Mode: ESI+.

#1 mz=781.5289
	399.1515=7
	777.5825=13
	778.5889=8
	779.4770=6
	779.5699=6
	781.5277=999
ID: Best ion formula, uncertain: C38H78NaO14+. This ion alone may not settle the call. It comes off at 382 s.

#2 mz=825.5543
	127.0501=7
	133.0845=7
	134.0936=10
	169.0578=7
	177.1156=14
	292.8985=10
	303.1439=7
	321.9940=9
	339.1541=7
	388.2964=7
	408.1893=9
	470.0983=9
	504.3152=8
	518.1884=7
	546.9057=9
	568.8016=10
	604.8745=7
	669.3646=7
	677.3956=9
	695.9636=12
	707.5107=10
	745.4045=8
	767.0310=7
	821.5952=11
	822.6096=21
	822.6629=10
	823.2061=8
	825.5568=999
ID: Best ion formula, uncertain: C40H82NaO15+. This ion alone may not settle the call. It comes off at 382 s.

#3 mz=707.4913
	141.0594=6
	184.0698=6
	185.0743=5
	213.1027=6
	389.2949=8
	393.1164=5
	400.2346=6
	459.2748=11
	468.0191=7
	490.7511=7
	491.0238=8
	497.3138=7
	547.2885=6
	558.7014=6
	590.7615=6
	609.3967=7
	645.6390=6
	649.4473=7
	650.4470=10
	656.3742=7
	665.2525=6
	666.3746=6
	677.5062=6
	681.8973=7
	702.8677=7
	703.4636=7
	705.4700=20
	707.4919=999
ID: Best ion formula, uncertain: C46H69NaO2P+. This scan alone may not settle the call. It comes off at 383 s.

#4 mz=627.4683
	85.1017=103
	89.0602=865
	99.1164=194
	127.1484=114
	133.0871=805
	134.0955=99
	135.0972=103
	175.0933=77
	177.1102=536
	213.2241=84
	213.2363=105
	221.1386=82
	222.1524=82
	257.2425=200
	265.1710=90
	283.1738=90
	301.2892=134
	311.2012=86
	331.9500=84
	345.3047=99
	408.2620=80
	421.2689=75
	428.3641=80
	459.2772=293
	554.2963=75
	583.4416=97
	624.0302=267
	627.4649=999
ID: [M+H]+ of C32H66O11; a weak lead is CCCCCCCCCCCCOCCOCCOCCOCCOCCOCCOCCOCCOCCOCCO or something close to it. It comes off at 384 s.

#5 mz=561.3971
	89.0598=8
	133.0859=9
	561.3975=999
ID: [M+Na]+ of C28H58O9; a weak lead is Octaethylene glycol monododecyl ether, CCCCCCCCCCCCOCCOCCOCCOCCOCCOCCOCCOCCO or something close to it. This scan alone may not settle the call. Confidence 0.55. It comes off at 384 s.
Chance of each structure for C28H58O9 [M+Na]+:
- 55% Octaethylene glycol monododecyl ether, CCCCCCCCCCCCOCCOCCOCCOCCOCCOCCOCCOCCO
- 3% CCCCCCCCCCOCC(C)OCC(C)OCCOCCOCCOCCOCCOCCO
- 42% none of these
Annotated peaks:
- 89.0598 = C4H9O2+
- 133.0859 = C6H13O3+
- 561.3975 = precursor

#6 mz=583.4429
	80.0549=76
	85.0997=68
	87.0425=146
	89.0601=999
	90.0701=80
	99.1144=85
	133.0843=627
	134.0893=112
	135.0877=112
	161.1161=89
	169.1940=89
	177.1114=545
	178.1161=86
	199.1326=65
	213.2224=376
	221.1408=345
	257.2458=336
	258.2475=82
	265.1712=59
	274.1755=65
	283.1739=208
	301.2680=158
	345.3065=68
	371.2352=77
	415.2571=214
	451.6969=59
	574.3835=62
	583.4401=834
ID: Ion formula C30H63O10+; adduct and structure open. This scan alone may not settle the call. It comes off at 385 s.

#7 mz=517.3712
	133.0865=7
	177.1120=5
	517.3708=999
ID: [M+Na]+ of C26H54O8; a weak lead is Dodecylheptaglycol, CCCCCCCCCCCCOCCOCCOCCOCCOCCOCCOCCO or something close to it. This scan alone may not settle the call. Confidence 0.64. It comes off at 385 s.
Chance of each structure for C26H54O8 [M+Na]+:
- 64% Dodecylheptaglycol, CCCCCCCCCCCCOCCOCCOCCOCCOCCOCCOCCO
- 36% none of these
Annotated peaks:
- 133.0865 = C6H13O3+
- 177.1120 = C8H17O4+
- 517.3708 = precursor

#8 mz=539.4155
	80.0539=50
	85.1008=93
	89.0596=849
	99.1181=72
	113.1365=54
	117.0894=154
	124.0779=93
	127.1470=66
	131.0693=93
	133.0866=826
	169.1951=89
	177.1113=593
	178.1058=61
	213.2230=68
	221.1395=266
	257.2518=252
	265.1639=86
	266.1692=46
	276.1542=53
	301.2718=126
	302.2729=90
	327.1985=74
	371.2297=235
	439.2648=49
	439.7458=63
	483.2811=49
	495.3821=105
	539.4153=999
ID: [M+H]+ of C28H58O9; probably Octaethylene glycol monododecyl ether, CCCCCCCCCCCCOCCOCCOCCOCCOCCOCCOCCOCCO or a near isomer. This ion alone may not settle the call. Confidence 0.72. It comes off at 386 s.
Annotated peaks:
- 85.1008 = C6H13+
- 89.0596 = C4H9O2+
- 127.1470 = C9H19+
- 131.0693 = C6H11O3+
- 133.0866 = C6H13O3+
- 169.1951 = C12H25+
- 177.1113 = C8H17O4+
- 265.1639 = C12H25O6+
- 301.2718 = C18H37O3+
- 539.4153 = precursor

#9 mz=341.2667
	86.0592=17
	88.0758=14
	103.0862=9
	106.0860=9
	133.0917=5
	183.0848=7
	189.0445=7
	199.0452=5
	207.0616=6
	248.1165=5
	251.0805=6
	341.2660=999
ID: Ion formula C18H38NaO4+; adduct and structure open. This ion alone may not settle the call. It comes off at 390 s.

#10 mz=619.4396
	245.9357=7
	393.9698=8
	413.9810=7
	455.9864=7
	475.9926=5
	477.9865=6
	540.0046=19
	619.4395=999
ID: Best ion formula, uncertain: C31H64NaO10+. This ion alone may not settle the call. It comes off at 391 s.

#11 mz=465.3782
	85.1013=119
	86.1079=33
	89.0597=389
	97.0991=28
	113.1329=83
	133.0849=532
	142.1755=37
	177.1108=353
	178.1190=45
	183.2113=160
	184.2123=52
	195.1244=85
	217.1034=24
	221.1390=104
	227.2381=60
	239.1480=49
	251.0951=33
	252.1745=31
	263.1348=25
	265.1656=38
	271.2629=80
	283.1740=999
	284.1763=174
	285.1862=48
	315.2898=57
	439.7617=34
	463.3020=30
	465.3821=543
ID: Formula candidates: C25H53O7+ (59% of fragment height). If right, neutral C25H52O7, [M+H]+. Assuming C25H53O7+: assigned ions: 315.2898 C19H39O3+, 283.1740 C12H27O7+, 271.2629 C17H35O2+, 239.1480 C10H23O6+, 183.2113 C13H27+, 113.1329 C8H17+, 85.1013 C6H13+. It comes off at 395 s.

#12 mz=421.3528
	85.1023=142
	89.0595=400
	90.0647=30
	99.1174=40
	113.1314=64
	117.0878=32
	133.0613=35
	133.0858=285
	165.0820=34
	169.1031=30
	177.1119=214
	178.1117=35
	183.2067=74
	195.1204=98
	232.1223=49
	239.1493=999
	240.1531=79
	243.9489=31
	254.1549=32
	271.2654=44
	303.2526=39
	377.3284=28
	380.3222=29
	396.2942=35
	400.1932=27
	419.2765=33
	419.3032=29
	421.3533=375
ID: Likely formula C23H48O6 ([M+H]+, ion C23H49O6+). This scan alone may not settle the call. Confidence 0.78. It comes off at 396 s.
Chance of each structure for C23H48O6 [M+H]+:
- 34% 2-[2-[2-[2-(2-tridecoxyethoxy)ethoxy]ethoxy]ethoxy]ethanol, CCCCCCCCCCCCCOCCOCCOCCOCCOCCO
- 3% CCCCCCCOCCOCCOCCOCCOCCOCCCCCC
- 3% CCCCCCCCOCCOCCOCCOCCOCCOCCCCC
- 3% CCCCCCCCC(CCCC)OCCOCCOCCOCCOCCO
- 57% none of these
Annotated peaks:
- 99.1174 = C7H15+
- 113.1314 = C8H17+
- 239.1493 = C10H23O6+
- 421.3533 = precursor

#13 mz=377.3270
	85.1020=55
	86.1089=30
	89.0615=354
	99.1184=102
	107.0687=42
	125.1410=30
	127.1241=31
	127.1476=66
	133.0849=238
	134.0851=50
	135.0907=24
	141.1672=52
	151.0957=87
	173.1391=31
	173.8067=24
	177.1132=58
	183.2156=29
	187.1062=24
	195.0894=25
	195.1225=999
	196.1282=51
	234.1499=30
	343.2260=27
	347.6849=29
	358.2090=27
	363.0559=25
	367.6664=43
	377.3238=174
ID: Likely formula C21H44O5 ([M+H]+, ion C21H45O5+). This scan alone may not settle the call. Confidence 0.73. It comes off at 397 s.
Chance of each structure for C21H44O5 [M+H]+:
- 28% 2-[2-[2-(2-tridecoxyethoxy)ethoxy]ethoxy]ethanol, CCCCCCCCCCCCCOCCOCCOCCOCCO
- 3% 1-[2-[2-[2-(2-pentoxyethoxy)ethoxy]ethoxy]ethoxy]octane, CCCCCCCCOCCOCCOCCOCCOCCCCC
- 3% 1-[2-[2-[2-(2-hexoxyethoxy)ethoxy]ethoxy]ethoxy]heptane, CCCCCCCOCCOCCOCCOCCOCCCCCC
- 66% none of these
Annotated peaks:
- 85.1020 = C6H13+
- 127.1476 = C9H19+
- 151.0957 = C6H15O4+
- 195.1225 = C8H19O5+
- 377.3238 = precursor

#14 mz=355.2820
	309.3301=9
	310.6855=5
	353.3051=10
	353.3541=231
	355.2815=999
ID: Ion formula C19H40NaO4+; adduct and structure open. This ion alone may not settle the call. It comes off at 397 s.

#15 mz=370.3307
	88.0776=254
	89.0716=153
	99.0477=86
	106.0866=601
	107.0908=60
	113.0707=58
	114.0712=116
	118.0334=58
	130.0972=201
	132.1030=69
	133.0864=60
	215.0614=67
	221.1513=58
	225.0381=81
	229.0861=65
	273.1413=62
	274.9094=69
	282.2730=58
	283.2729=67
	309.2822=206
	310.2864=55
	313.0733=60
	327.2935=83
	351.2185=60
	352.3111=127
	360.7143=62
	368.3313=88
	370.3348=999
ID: Fragments with one fitting formula: 133.0864 C6H13O3+, 130.0972 C5H12N3O+, 113.0707 C5H9N2O+, 106.0866 C4H12NO2+. It comes off at 398 s.
